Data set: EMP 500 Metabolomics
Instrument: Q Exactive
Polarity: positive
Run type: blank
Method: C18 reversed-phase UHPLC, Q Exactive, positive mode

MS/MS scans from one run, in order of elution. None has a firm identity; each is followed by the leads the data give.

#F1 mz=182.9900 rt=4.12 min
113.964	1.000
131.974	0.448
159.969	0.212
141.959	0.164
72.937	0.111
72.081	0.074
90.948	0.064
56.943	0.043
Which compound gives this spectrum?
Reads as inorganic or metal-containing ion.

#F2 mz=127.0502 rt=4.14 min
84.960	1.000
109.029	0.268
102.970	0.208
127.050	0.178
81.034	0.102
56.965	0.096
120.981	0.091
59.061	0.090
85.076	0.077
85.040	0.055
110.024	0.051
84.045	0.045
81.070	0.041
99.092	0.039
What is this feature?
Likely formula C5H6N2O2 ([M+H]+, ion C5H7N2O2+). Some main peaks are unassigned, so the spectrum may be mixed.

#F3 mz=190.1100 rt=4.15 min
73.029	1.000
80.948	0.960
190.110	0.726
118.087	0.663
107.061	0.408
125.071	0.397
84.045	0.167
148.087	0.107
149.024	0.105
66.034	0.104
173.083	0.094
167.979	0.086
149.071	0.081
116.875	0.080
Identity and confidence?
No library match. No confident formula. By mass alone: 125.071 C6H9N2O+, 107.061 C6H7N2+.

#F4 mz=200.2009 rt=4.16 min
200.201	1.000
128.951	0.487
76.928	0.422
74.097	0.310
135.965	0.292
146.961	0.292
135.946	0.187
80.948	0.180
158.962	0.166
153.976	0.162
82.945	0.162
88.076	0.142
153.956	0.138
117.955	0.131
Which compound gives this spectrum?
Likely formula C12H25NO ([M+H]+, ion C12H26NO+). Some main peaks are unassigned, so the spectrum may be mixed.

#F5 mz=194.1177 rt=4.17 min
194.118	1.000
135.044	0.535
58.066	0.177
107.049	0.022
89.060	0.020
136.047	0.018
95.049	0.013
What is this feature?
Likely formula C11H16NO2 ([M]+, ion C11H16NO2+).
Candidates for C11H16NO2 [M]+, with the chance of each: (4-carboxyphenyl)methyl-trimethylazanium, C[N+](C)(C)Cc1ccc(C(=O)O)cc1: 57%; (3-carboxyphenyl)methyl-trimethylazanium, C[N+](C)(C)Cc1cccc(C(=O)O)c1: 6%; not listed: 37%
Peak assignments: 194.118: C11H16NO2+ (precursor); 135.044: C8H7O2+ loss of C3H9N; 107.049: C7H7O+ loss of C4H9NO; 58.066: C3H8N+

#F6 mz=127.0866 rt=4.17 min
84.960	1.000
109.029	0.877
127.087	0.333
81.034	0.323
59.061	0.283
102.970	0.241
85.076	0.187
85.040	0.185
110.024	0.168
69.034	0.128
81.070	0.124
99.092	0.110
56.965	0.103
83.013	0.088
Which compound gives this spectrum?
Likely formula C6H10N2O ([M+H]+, ion C6H11N2O+).

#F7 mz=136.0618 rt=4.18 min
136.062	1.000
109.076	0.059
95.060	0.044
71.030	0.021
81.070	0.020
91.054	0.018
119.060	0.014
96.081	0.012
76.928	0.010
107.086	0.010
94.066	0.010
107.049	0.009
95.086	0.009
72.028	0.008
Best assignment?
Tentative composition C5H6N5+.

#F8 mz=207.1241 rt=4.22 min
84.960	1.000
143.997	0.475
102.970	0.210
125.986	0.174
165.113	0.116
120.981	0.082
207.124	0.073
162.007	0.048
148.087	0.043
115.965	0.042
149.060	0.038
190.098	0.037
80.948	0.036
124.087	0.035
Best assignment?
Tentative composition C10H15N4O+. This ion alone may not settle the call. Some main peaks are unassigned, so the spectrum may be mixed.

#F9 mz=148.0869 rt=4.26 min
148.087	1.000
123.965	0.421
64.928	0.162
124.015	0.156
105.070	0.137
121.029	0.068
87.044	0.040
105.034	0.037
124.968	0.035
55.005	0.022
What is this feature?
Tentative composition C8H10N3+. The call may need more than this one scan.

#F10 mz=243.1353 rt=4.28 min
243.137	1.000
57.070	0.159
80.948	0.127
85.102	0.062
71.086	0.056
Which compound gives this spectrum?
Likely formula C14H20O2 ([M+Na]+, ion C14H20NaO2+). This ion alone may not settle the call.
Peak assignments: 243.137: C14H20NaO2+ (precursor); 85.102: C6H13+; 71.086: C5H11+; 57.070: C4H9+

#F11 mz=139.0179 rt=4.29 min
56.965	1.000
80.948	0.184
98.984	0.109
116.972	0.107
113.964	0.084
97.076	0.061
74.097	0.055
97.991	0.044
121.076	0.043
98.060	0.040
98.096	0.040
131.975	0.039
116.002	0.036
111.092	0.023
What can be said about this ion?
Reads as inorganic or metal-containing ion.

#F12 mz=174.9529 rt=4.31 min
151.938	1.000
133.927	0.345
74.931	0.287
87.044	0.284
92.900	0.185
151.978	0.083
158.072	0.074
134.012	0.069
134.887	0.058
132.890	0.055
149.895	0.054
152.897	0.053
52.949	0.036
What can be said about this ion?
Reads as inorganic or metal-containing ion.

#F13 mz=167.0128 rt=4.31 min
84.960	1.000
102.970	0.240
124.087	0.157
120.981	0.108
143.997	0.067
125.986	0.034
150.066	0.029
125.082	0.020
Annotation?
Likely calcium adduct ion: CaC5H7N2O2+.

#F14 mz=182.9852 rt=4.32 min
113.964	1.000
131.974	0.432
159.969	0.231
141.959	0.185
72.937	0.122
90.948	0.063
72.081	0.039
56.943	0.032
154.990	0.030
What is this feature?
Reads as inorganic or metal-containing ion.

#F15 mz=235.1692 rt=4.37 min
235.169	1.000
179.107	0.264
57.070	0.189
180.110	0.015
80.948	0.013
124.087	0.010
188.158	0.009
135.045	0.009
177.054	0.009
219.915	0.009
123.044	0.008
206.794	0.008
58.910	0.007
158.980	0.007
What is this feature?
Likely 3,5-Ditert-butyl-4-hydroxybenzaldehyde, CC(C)(C)c1cc(C=O)cc(C(C)(C)C)c1O (C15H22O2, [M+H]+).
Candidates for C15H22O2 [M+H]+, with the chance of each: 3,5-Ditert-butyl-4-hydroxybenzaldehyde, CC(C)(C)c1cc(C=O)cc(C(C)(C)C)c1O: 87%; 3,5-Di-tert-butylsalicylaldehyde, CC(C)(C)c1cc(C=O)c(O)c(C(C)(C)C)c1: 6%; not listed: 7%
Peak assignments: 235.169: C15H23O2+ (precursor); 179.107: C11H15O2+ from *c1cc(C=O)cc(C(C)(C)C)c1O; 57.070: C4H9+ from *C(C)(C)C

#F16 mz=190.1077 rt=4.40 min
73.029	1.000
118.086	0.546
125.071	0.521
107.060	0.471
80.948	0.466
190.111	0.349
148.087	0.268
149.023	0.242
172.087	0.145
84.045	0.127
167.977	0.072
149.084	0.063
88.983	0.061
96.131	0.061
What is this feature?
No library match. No confident formula. By mass alone: 125.071 C6H9N2O+, 118.086 C5H12NO2+, 107.060 C6H7N2+, 84.045 C4H6NO+, 73.029 C3H5O2+.

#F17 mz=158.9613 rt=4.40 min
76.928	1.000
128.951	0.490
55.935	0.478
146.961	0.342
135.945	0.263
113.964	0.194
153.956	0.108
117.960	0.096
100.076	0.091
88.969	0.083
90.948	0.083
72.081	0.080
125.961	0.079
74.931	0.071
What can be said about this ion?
Reads as inorganic or metal-containing ion.

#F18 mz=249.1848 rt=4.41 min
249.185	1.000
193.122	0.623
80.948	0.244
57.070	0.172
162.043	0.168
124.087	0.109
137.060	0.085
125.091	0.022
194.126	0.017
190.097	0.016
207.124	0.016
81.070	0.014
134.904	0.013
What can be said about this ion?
Tentatively 3',5'-Bis(tert-butyl)-4'-hydroxyacetophenone, CC(=O)c1cc(C(C)(C)C)c(O)c(C(C)(C)C)c1 (C16H24O2, [M+H]+).
Candidates for C16H24O2 [M+H]+, with the chance of each: 3',5'-Bis(tert-butyl)-4'-hydroxyacetophenone, CC(=O)c1cc(C(C)(C)C)c(O)c(C(C)(C)C)c1: 68%; methyl 3,5-ditert-butylbenzoate, COC(=O)c1cc(C(C)(C)C)cc(C(C)(C)C)c1: 6%; 3,5-ditert-butyl-2-methoxybenzaldehyde, COc1c(C=O)cc(C(C)(C)C)cc1C(C)(C)C: 4%; not listed: 22%
Peak assignments: 249.185: C16H25O2+ (precursor); 193.122: C12H17O2+ loss of C4H8; 137.060: C8H9O2+; 57.070: C4H9+

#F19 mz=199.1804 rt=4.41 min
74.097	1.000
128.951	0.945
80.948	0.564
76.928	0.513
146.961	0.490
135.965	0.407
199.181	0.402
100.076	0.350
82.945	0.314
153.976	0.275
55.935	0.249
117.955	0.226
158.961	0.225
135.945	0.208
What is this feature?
Tentative composition C11H23N2O+. Some main peaks are unassigned, so the spectrum may be mixed.

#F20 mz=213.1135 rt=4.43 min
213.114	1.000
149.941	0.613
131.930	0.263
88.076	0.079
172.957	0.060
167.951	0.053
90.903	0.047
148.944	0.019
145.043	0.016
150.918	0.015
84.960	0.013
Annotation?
Reads as inorganic or metal-containing ion.

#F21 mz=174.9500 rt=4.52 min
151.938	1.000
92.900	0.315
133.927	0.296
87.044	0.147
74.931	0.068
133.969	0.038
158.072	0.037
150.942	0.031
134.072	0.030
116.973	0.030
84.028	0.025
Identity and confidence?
Reads as inorganic or metal-containing ion.

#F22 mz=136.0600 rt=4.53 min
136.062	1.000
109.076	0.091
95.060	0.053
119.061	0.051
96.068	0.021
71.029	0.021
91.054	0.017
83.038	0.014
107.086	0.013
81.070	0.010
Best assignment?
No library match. No confident formula.

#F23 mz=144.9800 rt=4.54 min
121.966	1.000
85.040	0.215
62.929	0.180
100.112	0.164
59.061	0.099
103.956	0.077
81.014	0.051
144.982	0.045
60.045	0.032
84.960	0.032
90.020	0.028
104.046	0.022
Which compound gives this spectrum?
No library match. No confident formula.

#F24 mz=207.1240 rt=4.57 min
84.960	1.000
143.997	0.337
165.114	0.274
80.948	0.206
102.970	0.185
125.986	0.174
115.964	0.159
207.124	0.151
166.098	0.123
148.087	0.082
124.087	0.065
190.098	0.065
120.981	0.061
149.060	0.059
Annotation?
The ion is C10H15N4O+. This scan alone may not settle the call. Some main peaks are unassigned, so the spectrum may be mixed.

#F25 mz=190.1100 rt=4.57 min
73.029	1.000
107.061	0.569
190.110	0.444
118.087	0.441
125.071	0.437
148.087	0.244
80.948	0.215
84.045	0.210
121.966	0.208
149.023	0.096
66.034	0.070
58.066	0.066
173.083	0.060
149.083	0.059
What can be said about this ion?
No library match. No confident formula. By mass alone: 107.061 C6H7N2+, 58.066 C3H8N+.

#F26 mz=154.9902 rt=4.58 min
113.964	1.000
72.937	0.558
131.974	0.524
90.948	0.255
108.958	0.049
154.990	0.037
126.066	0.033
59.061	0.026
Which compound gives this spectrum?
Reads as inorganic or metal-containing ion.

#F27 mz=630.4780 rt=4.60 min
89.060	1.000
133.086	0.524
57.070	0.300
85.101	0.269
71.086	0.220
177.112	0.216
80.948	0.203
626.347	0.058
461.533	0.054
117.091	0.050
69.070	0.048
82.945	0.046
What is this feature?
[M+NH4]+ of C31H64O11; a weak lead is CCCCCCCCCCCOCCOCCOCCOCCOCCOCCOCCOCCOCCOCCO or something close to it.
Candidates for C31H64O11 [M+NH4]+, with the chance of each: CCCCCCCCCCCOCCOCCOCCOCCOCCOCCOCCOCCOCCOCCO: 59%; not listed: 41%
Peak assignments: 177.112: C8H17O4+; 133.086: C6H13O3+; 117.091: C6H13O2+; 89.060: C4H9O2+; 85.101: C6H13+; 71.086: C5H11+; 69.070: C5H9+; 57.070: C4H9+

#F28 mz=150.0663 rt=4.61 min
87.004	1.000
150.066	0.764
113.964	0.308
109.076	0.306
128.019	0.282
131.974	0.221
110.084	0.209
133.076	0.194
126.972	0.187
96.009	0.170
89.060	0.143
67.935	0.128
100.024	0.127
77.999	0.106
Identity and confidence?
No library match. No confident formula. By mass alone: 89.060 C4H9O2+.

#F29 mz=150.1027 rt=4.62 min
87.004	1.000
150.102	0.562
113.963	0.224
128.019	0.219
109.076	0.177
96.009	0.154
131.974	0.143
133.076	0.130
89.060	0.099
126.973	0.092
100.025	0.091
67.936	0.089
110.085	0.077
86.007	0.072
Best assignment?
Tentative composition C8H12N3+. This scan alone may not settle the call. Some main peaks are unassigned, so the spectrum may be mixed.
